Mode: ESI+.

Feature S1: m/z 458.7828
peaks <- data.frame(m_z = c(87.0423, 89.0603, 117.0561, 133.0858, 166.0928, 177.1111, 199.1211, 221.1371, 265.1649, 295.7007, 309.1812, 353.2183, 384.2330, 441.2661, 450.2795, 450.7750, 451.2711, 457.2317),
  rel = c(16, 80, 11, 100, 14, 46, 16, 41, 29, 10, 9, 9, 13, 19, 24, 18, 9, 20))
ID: Fragments with one fitting formula: 89.0603 C4H9O2+, 87.0423 C4H7O2+. Possible markers: 89.0603 (polyethylene glycol unit). No confident formula. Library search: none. Elutes at 202 s.

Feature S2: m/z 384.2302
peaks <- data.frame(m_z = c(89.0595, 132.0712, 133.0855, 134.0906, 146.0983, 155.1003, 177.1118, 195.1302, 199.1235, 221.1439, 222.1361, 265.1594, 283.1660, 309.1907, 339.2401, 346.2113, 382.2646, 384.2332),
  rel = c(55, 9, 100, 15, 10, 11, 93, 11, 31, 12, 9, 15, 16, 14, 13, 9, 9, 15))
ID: Fragments with one fitting formula: 89.0595 C4H9O2+. Possible markers: 89.0595 (polyethylene glycol unit). No confident formula. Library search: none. Elutes at 192 s.

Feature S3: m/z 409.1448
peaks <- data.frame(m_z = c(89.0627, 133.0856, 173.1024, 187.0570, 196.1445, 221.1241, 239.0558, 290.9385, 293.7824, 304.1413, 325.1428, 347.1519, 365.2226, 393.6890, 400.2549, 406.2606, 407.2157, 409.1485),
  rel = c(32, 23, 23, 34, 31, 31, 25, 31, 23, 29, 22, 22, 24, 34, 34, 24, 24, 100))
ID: The ion is C18H26NaO9+. This ion alone may not settle the call. Much of the strong signal is not assigned to this ion. Elutes at 197 s.

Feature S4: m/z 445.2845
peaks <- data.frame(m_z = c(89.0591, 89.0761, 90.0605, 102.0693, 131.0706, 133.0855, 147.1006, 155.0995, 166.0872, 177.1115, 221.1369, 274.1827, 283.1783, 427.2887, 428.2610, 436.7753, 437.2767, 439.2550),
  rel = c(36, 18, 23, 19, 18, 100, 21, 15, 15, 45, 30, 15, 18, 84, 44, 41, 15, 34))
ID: Neutral losses: NH3 to 428.2610. Fragments with one fitting formula: 89.0591 C4H9O2+. Possible markers: 89.0591 (polyethylene glycol unit). No confident formula. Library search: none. Elutes at 199 s.

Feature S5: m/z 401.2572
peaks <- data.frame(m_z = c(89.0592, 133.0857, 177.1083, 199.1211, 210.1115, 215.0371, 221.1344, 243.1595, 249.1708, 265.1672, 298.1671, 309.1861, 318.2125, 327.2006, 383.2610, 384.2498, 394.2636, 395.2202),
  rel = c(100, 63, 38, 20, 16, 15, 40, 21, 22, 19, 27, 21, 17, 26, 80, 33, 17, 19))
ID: Fragments with one fitting formula: 89.0592 C4H9O2+. Possible markers: 89.0592 (polyethylene glycol unit). No confident formula. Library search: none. Elutes at 193 s.

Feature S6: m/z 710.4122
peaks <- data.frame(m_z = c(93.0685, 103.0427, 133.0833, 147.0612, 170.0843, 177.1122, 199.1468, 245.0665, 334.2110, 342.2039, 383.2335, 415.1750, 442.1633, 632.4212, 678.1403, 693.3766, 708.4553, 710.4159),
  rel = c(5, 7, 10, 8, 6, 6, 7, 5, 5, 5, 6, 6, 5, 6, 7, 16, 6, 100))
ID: No confident formula. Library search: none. Elutes at 188 s.

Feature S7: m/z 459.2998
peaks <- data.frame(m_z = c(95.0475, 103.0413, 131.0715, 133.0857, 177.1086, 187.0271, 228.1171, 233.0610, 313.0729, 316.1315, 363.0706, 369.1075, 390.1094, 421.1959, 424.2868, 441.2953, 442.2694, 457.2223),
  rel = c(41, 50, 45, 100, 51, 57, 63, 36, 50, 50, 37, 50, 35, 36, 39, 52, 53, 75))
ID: Neutral losses: NH3 to 442.2694. No confident formula. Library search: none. Elutes at 199 s.

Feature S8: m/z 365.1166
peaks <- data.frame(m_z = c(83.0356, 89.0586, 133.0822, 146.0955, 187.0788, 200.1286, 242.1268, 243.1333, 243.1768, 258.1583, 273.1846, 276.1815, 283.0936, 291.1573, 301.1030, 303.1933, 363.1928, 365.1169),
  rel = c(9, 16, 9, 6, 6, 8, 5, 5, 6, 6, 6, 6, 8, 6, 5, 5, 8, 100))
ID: Neutral losses: CH2O2 + H2O to 301.1030. Fragments with one fitting formula: 89.0586 C4H9O2+. Possible markers: 89.0586 (polyethylene glycol unit). No confident formula. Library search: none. Elutes at 189 s.

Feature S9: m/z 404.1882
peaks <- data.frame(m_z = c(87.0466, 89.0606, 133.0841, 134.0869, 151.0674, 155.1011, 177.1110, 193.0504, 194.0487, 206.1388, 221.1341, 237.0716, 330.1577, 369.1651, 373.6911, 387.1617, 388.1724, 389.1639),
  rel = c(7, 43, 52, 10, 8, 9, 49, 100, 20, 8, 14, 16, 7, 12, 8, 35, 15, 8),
  label = c(NA, "C4H9O2+", "C6H13O3+", NA, NA, NA, "C8H17O4+", "C10H9O4+", NA, "C9H20NO4+", "C17H17+", NA, "C15H24NO7+", NA, NA, "C18H27O9+", NA, NA))
ID: C18H30NO9+; most likely C18H26O9 as [M+NH4]+. No structure assigned. Likely class: Benzene and substituted derivatives. A better scan would help confirm this. Estimated probability 0.88. Elutes at 195 s.
Structure candidates for C18H26O9 [M+NH4]+, most likely first: 0.10 O=C(O)c1ccccc1C(=O)OCCOCCOCCOCCOCCO (in silico) | 0.90 not listed

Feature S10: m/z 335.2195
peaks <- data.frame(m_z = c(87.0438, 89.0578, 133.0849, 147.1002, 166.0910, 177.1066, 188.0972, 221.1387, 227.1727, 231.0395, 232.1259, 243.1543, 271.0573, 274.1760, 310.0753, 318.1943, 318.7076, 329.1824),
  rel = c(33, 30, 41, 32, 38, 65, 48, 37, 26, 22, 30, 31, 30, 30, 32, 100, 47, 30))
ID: Ion formula probably C20H31O4+. A better scan would help confirm this. Much of the strong signal is not assigned to this ion. Elutes at 182 s.

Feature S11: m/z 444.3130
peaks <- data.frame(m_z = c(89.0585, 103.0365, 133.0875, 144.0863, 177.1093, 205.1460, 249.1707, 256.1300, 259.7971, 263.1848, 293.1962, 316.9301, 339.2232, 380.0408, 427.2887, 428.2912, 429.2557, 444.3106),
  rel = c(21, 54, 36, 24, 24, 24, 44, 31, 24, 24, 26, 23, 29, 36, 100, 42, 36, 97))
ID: Ion formula probably C20H46NO9+. The call may need more than this one scan. Much of the strong signal is not assigned to this ion. Elutes at 201 s.

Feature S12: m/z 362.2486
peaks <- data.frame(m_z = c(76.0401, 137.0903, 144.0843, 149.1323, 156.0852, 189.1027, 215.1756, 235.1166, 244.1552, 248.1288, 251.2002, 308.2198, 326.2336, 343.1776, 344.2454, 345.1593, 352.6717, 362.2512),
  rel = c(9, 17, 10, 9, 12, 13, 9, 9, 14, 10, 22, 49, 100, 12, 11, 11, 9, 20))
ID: Neutral losses: 3 H2O to 308.2198. Fragments with one fitting formula: 76.0401 C2H6NO2+. No confident formula. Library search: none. Elutes at 197 s.

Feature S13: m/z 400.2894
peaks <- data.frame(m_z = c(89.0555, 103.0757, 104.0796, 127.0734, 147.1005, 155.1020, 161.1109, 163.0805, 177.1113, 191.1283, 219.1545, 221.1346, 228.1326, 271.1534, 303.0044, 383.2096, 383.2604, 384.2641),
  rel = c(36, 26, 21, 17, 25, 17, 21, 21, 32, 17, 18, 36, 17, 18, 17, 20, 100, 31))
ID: Neutral losses: NH3 to 383.2604. No confident formula. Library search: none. Elutes at 195 s.

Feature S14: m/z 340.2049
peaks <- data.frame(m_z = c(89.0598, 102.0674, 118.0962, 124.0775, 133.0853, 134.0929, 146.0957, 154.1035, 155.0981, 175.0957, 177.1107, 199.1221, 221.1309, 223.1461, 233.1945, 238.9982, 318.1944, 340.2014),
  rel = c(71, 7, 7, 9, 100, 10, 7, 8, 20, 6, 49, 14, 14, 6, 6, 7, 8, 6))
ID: Fragments with one fitting formula: 118.0962 C4H12N3O+, 89.0598 C4H9O2+. Possible markers: 89.0598 (polyethylene glycol unit). No confident formula. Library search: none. Elutes at 185 s.

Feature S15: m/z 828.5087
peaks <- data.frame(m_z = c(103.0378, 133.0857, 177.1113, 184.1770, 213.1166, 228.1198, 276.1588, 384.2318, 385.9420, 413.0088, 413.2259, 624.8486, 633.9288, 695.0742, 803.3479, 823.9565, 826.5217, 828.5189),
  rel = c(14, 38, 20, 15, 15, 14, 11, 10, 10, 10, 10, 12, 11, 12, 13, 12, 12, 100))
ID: Ion formula probably C36H78NO19+. A better scan would help confirm this. Elutes at 197 s.

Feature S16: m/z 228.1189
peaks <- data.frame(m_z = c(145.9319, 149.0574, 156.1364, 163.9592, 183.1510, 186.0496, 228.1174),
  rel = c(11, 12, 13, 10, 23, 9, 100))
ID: Ion formula probably C9H19NNaO4+. This ion alone may not settle the call. Elutes at 200 s.

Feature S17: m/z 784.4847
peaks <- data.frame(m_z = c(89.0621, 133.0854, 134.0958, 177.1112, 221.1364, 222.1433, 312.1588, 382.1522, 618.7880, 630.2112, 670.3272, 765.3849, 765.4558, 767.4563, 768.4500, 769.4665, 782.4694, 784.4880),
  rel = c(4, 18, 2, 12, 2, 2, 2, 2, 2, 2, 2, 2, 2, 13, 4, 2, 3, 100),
  label = c(NA, "C6H13O3+", NA, "C8H17O4+", "C10H21O5+", NA, "C19H22NO3+", "C18H24NO8+", NA, NA, NA, NA, NA, "C34H71O18+", "C33H70NO18+", NA, NA, "C34H74NO18+ precursor"))
ID: Ion formula probably C34H74NO18+. A better scan would help confirm this. Estimated probability 0.65. Elutes at 192 s.

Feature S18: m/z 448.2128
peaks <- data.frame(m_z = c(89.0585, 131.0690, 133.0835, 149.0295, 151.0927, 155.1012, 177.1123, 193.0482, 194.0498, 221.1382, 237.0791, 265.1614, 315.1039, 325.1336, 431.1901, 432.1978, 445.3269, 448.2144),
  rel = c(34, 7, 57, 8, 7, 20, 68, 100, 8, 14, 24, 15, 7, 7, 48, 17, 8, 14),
  label = c("C4H9O2+", "C6H11O3+", NA, NA, NA, NA, "C8H17O4+", "C10H9O4+", NA, "C10H21O5+", NA, NA, "C14H19O8+", NA, "C20H31O10+", NA, NA, "C20H34NO10+ precursor"))
ID: Ion formula probably C20H34NO10+. A better scan would help confirm this. Estimated probability 0.68. Elutes at 200 s.

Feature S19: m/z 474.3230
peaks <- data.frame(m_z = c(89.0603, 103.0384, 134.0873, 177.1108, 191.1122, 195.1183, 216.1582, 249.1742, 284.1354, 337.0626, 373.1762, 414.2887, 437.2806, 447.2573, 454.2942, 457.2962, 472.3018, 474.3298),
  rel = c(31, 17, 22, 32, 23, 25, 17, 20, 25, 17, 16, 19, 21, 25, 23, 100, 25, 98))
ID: Neutral losses: NH3 to 457.2962. Fragments with one fitting formula: 103.0384 C4H7O3+, 89.0603 C4H9O2+. Possible markers: 89.0603 (polyethylene glycol unit). No confident formula. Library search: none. Elutes at 192 s.

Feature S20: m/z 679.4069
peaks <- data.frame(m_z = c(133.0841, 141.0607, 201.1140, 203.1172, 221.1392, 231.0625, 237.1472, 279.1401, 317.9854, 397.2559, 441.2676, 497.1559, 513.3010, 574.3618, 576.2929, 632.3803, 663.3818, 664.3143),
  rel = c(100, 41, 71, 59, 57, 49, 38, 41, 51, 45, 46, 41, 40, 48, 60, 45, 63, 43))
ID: Ion formula probably C30H63O16+. A better scan would help confirm this. Elutes at 187 s.

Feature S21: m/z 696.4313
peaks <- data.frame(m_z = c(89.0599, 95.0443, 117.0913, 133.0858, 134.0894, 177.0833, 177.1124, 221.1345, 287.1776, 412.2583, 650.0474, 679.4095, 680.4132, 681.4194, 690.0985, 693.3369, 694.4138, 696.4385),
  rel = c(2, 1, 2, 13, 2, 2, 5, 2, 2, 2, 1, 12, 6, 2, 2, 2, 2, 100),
  label = c("C4H9O2+", NA, "C6H13O2+", "C6H13O3+", NA, NA, "C8H17O4+", "C17H17+", "C22H23+", NA, NA, "C30H63O16+", NA, NA, NA, NA, NA, "C30H66NO16+ precursor"))
ID: Ion formula probably C30H66NO16+. Estimated probability 0.58. Elutes at 185 s.

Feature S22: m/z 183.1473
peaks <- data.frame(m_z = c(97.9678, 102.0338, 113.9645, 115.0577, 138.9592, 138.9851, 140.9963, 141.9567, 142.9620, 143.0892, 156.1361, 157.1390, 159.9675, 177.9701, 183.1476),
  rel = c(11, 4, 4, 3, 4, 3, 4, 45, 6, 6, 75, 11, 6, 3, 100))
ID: Ion formula probably C10H19N2O+. A better scan would help confirm this. Much of the strong signal is not assigned to this ion. Elutes at 200 s.

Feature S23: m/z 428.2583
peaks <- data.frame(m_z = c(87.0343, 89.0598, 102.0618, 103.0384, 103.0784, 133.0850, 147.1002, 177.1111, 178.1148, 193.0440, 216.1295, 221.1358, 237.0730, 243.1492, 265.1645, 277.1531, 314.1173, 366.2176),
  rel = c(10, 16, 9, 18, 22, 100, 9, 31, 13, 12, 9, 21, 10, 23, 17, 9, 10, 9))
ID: Fragments with one fitting formula: 103.0384 C4H7O3+, 89.0598 C4H9O2+. Possible markers: 89.0598 (polyethylene glycol unit). No confident formula. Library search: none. Elutes at 199 s.

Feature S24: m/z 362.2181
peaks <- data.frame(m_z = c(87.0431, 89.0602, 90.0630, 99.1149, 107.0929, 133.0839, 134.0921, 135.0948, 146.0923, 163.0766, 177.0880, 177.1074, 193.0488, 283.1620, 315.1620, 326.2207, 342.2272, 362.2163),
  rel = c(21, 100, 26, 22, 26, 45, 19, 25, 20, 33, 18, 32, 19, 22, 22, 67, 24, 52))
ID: Fragments with one fitting formula: 99.1149 C7H15+, 89.0602 C4H9O2+, 87.0431 C4H7O2+. Possible markers: 89.0602 (polyethylene glycol unit). No confident formula. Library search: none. Elutes at 190 s.

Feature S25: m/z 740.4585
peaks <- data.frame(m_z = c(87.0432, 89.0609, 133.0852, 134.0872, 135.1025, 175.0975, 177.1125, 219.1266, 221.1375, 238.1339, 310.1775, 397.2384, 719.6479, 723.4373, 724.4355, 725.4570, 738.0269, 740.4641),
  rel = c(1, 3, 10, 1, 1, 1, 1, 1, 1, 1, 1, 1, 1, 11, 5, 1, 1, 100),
  label = c("C4H7O2+", "C4H9O2+", "C6H13O3+", NA, "C6H15O3+", "C8H15O4+", "C8H17O4+", NA, "C10H21O5+", NA, "C20H24NO2+", NA, NA, "C32H67O17+", "C31H66NO17+", NA, NA, "C32H70NO17+ precursor"))
ID: Ion formula probably C32H70NO17+. Likely class: Organooxygen compounds. Estimated probability 0.75. Elutes at 189 s.

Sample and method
Source: Homo sapiens
Instrument: maXis
Preparation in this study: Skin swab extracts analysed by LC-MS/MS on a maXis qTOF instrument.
Material: skin swab extract
Data set: skin swabs
Accession: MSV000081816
